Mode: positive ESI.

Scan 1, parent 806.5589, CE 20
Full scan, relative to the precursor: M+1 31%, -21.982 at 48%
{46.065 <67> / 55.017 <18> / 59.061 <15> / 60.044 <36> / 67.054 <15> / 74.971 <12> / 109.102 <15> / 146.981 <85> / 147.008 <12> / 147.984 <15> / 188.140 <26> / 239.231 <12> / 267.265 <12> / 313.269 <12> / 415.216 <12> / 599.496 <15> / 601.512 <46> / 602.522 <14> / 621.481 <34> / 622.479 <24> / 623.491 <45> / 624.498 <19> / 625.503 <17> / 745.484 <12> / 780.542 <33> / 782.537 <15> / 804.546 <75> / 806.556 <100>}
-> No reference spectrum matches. Formula: undetermined. Fragments with one fitting formula: 60.044 C2H6NO+, 46.065 C2H8N+. Retention 1257 s.

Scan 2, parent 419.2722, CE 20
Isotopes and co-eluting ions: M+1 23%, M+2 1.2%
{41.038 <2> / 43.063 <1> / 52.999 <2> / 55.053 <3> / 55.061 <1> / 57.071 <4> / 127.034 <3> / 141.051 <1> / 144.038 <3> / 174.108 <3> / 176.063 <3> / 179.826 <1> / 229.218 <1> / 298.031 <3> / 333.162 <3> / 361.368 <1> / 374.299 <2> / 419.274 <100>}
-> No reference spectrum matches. Formula: undetermined. Fragments with one fitting formula: 55.053 C4H7+, 41.038 C3H5+. Retention 1258 s.

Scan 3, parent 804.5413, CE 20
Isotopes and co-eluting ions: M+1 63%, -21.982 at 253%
{46.067 <30> / 60.045 <35> [C2H6NO+] / 86.095 <17> / 93.068 <15> [C7H9+] / 146.981 <48> [C2H5NaO4P+] / 235.087 <14> / 239.234 <15> / 247.088 <16> / 263.239 <11> / 313.275 <25> [C22H35N+•] / 368.206 <11> / 478.329 <14> / 491.326 <12> [C29H48O4P+] / 568.004 <23> / 598.470 <16> / 599.496 <12> [C37H68NaO4+] / 601.518 <15> [C42H67NO+•] / 621.472 <28> / 621.496 <19> / 622.486 <11> / 623.489 <36> / 624.497 <17> / 735.540 <16> / 737.560 <12> / 745.488 <11> / 780.524 <25> / 796.514 <13> / 804.546 <100> [C44H80NNaO8P+ precursor]}
-> C44H80NNaO8P+; most likely C44H80NO8P as [M+Na]+. No structure assigned. A better scan would help confirm this. Retention 1259 s.

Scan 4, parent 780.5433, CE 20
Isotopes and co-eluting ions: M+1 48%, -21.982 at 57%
{55.052 <3> / 60.045 <5> [C2H6NO+] / 69.070 <3> [C5H9+] / 86.096 <2> / 123.114 <3> / 146.980 <61> [C2H5NaO4P+] / 184.071 <12> / 210.033 <2> / 441.233 <5> / 575.499 <18> [C37H67O4+] / 576.502 <8> / 577.513 <3> / 578.513 <2> / 597.479 <35> / 598.484 <10> / 599.496 <5> [C37H68NaO4+] / 721.471 <11> [C39H71NaO8P+ (loss of C3H9N)] / 722.474 <7> / 723.481 <4> / 780.544 <100> [C42H80NNaO8P+ precursor]}
-> Tentatively the lipid PC 34:2 (C42H80NO8P, [M+Na]+). Retention 1260 s.

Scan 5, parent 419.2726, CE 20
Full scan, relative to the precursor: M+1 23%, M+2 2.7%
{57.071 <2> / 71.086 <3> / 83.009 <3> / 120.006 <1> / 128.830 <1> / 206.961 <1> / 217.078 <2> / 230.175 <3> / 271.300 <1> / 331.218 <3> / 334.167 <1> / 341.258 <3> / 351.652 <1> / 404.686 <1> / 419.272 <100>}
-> Ion formula probably C23H40NaO5+. Another ion of the same compound would help confirm this. Retention 1260 s.

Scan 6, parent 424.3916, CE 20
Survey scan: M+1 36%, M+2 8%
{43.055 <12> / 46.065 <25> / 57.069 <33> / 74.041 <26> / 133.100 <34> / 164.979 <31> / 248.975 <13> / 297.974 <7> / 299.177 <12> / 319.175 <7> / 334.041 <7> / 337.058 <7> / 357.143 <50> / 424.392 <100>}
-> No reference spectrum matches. Formula: undetermined. Fragments with one fitting formula: 133.100 C10H13+, 57.069 C4H9+, 46.065 C2H8N+. Retention 1260 s.

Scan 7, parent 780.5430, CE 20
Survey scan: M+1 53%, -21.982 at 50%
{60.043 <11> [C2H6NO+] / 86.096 <4> [C5H12N+] / 123.115 <3> / 124.999 <4> / 134.103 <2> / 146.980 <71> [C2H5NaO4P+] / 147.007 <2> / 147.986 <2> / 149.130 <2> / 163.017 <2> / 184.071 <15> / 239.237 <3> / 263.236 <3> / 265.253 <3> / 441.232 <3> / 441.258 <2> / 575.499 <32> [C37H67O4+] / 576.497 <4> / 577.516 <3> [C37H69O4+] / 577.560 <2> / 597.480 <24> / 597.518 <3> / 598.483 <14> / 599.486 <6> / 721.472 <10> [C39H71NaO8P+ (loss of C3H9N)] / 722.475 <3> / 778.550 <2> / 780.543 <100> [C42H80NNaO8P+ precursor]}
-> C42H80NNaO8P+; most likely C42H80NO8P as [M+Na]+. No structure assigned. Retention 1260 s.

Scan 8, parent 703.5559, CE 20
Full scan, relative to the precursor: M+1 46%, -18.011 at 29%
{317.205 <4> / 333.201 <22> [C18H30NaO4+] / 334.203 <8> / 335.217 <93> [C18H32NaO4+] / 336.220 <16> / 337.227 <3> / 701.542 <29> / 703.556 <100> [C45H76NaO4+ precursor]}
-> Tentatively the lipid CE 18:2;O2 (C45H76O4, [M+Na]+). Retention 1260 s.

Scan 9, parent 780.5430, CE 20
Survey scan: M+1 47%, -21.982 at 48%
{57.069 <3> [C4H9+] / 60.044 <3> [C2H6NO+] / 67.054 <3> [C5H7+] / 100.118 <2> / 121.099 <2> / 123.115 <4> / 124.999 <2> / 139.072 <2> [C6H12NaO2+] / 146.939 <2> / 146.980 <56> [C2H5NaO4P+] / 147.989 <3> / 184.071 <11> / 239.232 <6> / 263.236 <2> / 441.236 <3> [C23H38O6P+] / 465.233 <2> / 478.320 <3> / 575.495 <24> [C35H68NaO4+] / 576.500 <6> / 577.503 <4> / 578.962 <2> / 597.479 <23> / 598.484 <10> / 721.471 <14> [C39H71NaO8P+ (loss of C3H9N)] / 722.469 <4> [C38H70NNaO8P+ (loss of C4H10)] / 723.488 <3> [C39H73NaO8P+ (loss of C3H7N)] / 760.325 <2> / 780.543 <100> [C42H80NNaO8P+ precursor]}
-> C42H80NNaO8P+; most likely C42H80NO8P as [M+Na]+. No structure assigned. Retention 1261 s.

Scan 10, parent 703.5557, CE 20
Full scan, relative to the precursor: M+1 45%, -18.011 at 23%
{109.098 <2> / 147.115 <3> / 161.132 <2> / 317.205 <2> / 333.199 <19> / 334.203 <5> / 335.216 <60> [C18H32NaO4+] / 335.296 <2> / 336.220 <13> / 701.541 <21> / 703.555 <100> [C45H76NaO4+ precursor]}
-> C45H76NaO4+; most likely C45H76O4 as [M+Na]+. No structure assigned. A better scan would help confirm this. Retention 1261 s.

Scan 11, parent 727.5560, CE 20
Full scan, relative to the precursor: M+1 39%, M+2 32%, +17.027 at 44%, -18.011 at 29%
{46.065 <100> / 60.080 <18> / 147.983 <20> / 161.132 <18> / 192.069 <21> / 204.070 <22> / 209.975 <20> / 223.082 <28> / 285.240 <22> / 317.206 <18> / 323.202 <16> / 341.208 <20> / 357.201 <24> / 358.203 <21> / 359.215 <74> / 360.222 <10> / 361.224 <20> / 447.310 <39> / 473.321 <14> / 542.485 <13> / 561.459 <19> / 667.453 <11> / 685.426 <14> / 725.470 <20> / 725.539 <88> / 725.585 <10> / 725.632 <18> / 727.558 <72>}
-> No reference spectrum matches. Formula: undetermined. Fragments with one fitting formula: 161.132 C12H17+, 60.080 C3H10N+, 46.065 C2H8N+. Retention 1262 s.

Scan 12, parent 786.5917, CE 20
{60.044 <13> [C2H6NO+] / 60.081 <9> [C3H10N+] / 102.092 <9> / 124.999 <21> [C2H6O4P+] / 184.072 <100> [C5H15NO4P+] / 184.130 <8> / 185.075 <16> / 186.075 <6> / 194.999 <8> / 195.097 <6> / 336.185 <11> / 468.809 <7> / 529.345 <6> / 536.505 <6> / 551.298 <6> / 717.537 <12> [C40H78O8P+ (loss of C4H7N)] / 720.545 <7> / 721.469 <11> / 753.497 <7> / 767.563 <8> / 780.538 <14> / 780.577 <8> / 784.189 <12> / 784.521 <7> / 784.575 <46> / 784.868 <12> / 784.891 <9> / 786.588 <25> [C44H85NO8P+ precursor]}
-> Ion formula probably C44H85NO8P+. The spectrum may be mixed. Retention 1262 s.

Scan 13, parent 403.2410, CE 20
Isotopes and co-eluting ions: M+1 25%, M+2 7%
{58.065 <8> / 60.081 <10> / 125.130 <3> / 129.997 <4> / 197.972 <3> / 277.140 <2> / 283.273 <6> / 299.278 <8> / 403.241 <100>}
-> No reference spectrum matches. Formula: undetermined. Fragments with one fitting formula: 60.081 C3H10N+, 58.065 C3H8N+. Retention 1263 s.

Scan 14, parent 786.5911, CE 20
{57.069 <5> [C4H9+] / 60.079 <4> / 115.041 <4> / 124.998 <3> / 146.982 <9> / 162.995 <7> / 184.072 <100> [C5H15NO4P+] / 185.076 <5> / 186.075 <5> / 309.085 <6> / 351.212 <4> / 576.497 <4> / 579.513 <4> / 597.485 <3> / 694.444 <3> / 716.582 <5> / 717.537 <7> [C40H78O8P+ (loss of C4H7N)] / 719.559 <9> / 736.450 <4> / 738.995 <4> / 760.499 <5> / 761.564 <5> / 769.838 <3> / 780.534 <3> / 784.169 <7> / 784.572 <24> / 784.842 <5> / 786.595 <19> [C44H85NO8P+ precursor]}
-> Ion formula probably C44H85NO8P+. The spectrum may be mixed. Retention 1263 s.

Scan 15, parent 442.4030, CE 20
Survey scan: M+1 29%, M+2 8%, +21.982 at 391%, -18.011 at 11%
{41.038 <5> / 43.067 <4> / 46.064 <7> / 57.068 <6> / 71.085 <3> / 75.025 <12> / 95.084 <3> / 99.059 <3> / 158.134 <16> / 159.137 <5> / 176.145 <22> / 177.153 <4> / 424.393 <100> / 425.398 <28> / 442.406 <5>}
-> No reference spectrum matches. Candidate ion formulas, none certain: C27H56NOS+ (score 0.41, explains 44%). Precursor loses H2O to 424.393. Fragments with one fitting formula: 46.064 C2H8N+, 41.038 C3H5+. Retention 1264 s.

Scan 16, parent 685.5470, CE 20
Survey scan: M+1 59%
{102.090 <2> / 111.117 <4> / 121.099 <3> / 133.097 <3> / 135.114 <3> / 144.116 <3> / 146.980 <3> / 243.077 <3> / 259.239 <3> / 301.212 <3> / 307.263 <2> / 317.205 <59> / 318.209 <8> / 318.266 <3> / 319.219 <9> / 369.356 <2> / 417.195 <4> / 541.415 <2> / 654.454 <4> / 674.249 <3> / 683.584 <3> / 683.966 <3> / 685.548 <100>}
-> Ion formula probably C45H74NaO3+. A better scan would help confirm this. Retention 1264 s.

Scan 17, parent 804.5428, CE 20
{46.065 <87> [C2H8N+] / 55.054 <16> [C4H7+] / 146.981 <90> [C2H5NaO4P+] / 171.116 <11> [C13H15+] / 184.070 <13> / 191.177 <10> / 314.271 <12> / 319.257 <14> / 332.265 <12> / 441.229 <14> / 469.918 <12> / 550.327 <10> / 598.482 <10> / 600.506 <14> / 601.520 <19> / 621.482 <22> / 622.478 <21> / 623.504 <18> / 623.693 <13> / 624.502 <15> / 738.563 <14> / 745.459 <15> / 747.480 <21> / 780.544 <13> / 781.226 <14> / 781.540 <14> / 802.625 <11> / 804.544 <100> [C44H80NNaO8P+ precursor]}
-> C44H80NNaO8P+; most likely C44H80NO8P as [M+Na]+. No structure assigned. A better scan would help confirm this. The spectrum may be mixed. Retention 1264 s.

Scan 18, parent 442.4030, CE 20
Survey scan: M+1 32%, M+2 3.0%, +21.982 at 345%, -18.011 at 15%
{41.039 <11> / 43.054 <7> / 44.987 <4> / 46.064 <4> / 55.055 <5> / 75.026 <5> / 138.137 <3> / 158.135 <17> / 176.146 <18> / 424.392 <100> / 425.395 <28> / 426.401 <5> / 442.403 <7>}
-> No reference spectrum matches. Formula: undetermined. Precursor loses H2O to 424.392. Fragments with one fitting formula: 43.054 C3H7+, 41.039 C3H5+. Retention 1264 s.

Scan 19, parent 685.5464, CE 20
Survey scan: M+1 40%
{60.044 <4> / 67.053 <5> [C5H7+] / 101.070 <4> / 107.084 <3> [C8H11+] / 111.115 <3> [C8H15+] / 135.117 <2> / 145.104 <2> / 161.132 <6> [C12H17+] / 175.146 <3> [C13H19+] / 177.126 <2> / 273.256 <2> / 301.210 <5> / 302.211 <3> / 317.206 <69> [C18H30NaO3+] / 318.208 <14> / 318.821 <3> / 319.223 <11> [C18H32NaO3+] / 375.245 <3> / 376.315 <2> / 617.237 <4> / 617.497 <3> / 660.952 <4> / 683.525 <4> / 683.548 <3> / 685.548 <100> [C45H74NaO3+ precursor]}
-> C45H74NaO3+; most likely C45H74O3 as [M+Na]+. No structure assigned. Class: Steroids and steroid derivatives. A better scan would help confirm this. Retention 1264 s.

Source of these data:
Source: Homo sapiens
Acquired on: Bruker TIMS tof MS
Extract: FASP residue (concentrate)
Material: urine
Sample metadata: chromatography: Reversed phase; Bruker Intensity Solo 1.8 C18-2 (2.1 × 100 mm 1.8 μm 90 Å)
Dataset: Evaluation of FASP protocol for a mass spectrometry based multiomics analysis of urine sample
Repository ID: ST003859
